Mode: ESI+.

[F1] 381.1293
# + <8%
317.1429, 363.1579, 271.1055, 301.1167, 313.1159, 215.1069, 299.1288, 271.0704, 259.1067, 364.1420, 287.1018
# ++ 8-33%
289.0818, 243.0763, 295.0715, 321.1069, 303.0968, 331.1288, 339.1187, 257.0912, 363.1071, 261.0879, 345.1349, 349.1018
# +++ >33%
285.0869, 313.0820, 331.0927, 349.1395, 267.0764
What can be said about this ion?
C17H21N2O8+; most likely C17H20N2O8 as [M+H]+. No structure assigned. Retention 249 s.
Fragment ions: 339.1187 C15H19N2O7+ loss of C2H2O | 331.0927 C16H15N2O6+ loss of CH6O2 | 313.0820 C16H13N2O5+ loss of CH8O3 | 303.0968 C15H15N2O5+ loss of C2H6O3 | 295.0715 C16H11N2O4+ loss of CH10O4 | 289.0818 C14H13N2O5+ loss of C3H8O3 | 287.1018 C15H15N2O4+ loss of C2H6O4 | 285.0869 C15H13N2O4+ loss of C2H8O4 | 271.0704 C14H11N2O4+ | 267.0764 C15H11N2O3+ | 259.1067 C14H15N2O3+ | 257.0912 C14H13N2O3+ | 243.0763 C13H11N2O3+ | 215.1069 C14H15O2+

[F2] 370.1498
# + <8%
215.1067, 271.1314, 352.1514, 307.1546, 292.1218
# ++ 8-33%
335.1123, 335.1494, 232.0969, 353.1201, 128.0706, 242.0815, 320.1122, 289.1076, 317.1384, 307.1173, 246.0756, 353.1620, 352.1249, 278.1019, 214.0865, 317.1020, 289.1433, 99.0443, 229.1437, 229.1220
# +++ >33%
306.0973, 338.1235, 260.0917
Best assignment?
Best ion formula, uncertain: C17H24NO8+. This scan alone may not settle the call. Retention 250 s.
Fragment ions: 338.1235 C16H20NO7+ loss of CH4O | 335.1123 C17H19O7+ loss of H2O + NH3 | 320.1122 C16H18NO6+ loss of CH6O2 | 317.1020 C17H17O6+ loss of 2 H2O + NH3 | 307.1173 C16H19O6+ loss of CH5NO2 | 306.0973 C15H16NO6+ loss of C2H8O2 | 289.1076 C16H17O5+ loss of CH7NO3 | 278.1019 C14H16NO5+ loss of C3H8O3 | 260.0917 C14H14NO4+ | 242.0815 C14H12NO3+ | 232.0969 C13H14NO3+ | 229.1437 C12H21O4+ | 229.1220 C15H17O2+ | 215.1067 C14H15O2+ | 99.0443 C5H7O2+

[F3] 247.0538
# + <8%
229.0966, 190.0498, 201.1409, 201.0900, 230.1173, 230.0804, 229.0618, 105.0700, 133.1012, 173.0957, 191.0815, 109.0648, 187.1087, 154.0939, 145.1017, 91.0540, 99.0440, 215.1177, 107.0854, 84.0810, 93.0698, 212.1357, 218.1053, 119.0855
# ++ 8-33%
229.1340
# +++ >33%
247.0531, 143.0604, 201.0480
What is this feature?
[M+H]+ of C12H10N2O2S; best candidate, uncertain: Dihydrocamalexic acid, O=C(O)C1CSC(c2c[nH]c3ccccc23)=N1. Retention 247 s.
Fragment ions: 247.0531 C12H11N2O2S+ (precursor) | 201.0480 C11H9N2S+ loss of CH2O2 | 143.0604 C9H7N2+ | 105.0700 C8H9+
Ranked candidates for C12H10N2O2S [M+H]+: Dihydrocamalexic acid, O=C(O)C1CSC(c2c[nH]c3ccccc23)=N1: 0.57 | O=C(O)C1CSC(c2cccc3[nH]ccc23)=N1: 0.03 | not listed: 0.40

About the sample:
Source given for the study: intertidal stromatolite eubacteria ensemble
Mass spectrometer: Q Exactive
Preparation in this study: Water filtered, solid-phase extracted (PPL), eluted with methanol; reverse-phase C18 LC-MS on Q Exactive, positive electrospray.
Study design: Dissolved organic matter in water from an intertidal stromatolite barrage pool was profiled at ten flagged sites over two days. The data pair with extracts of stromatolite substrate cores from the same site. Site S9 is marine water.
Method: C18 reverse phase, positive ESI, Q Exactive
Material: pool water (dissolved organic matter)
Setting: stromatolite barrage pool
Site: S6
Project: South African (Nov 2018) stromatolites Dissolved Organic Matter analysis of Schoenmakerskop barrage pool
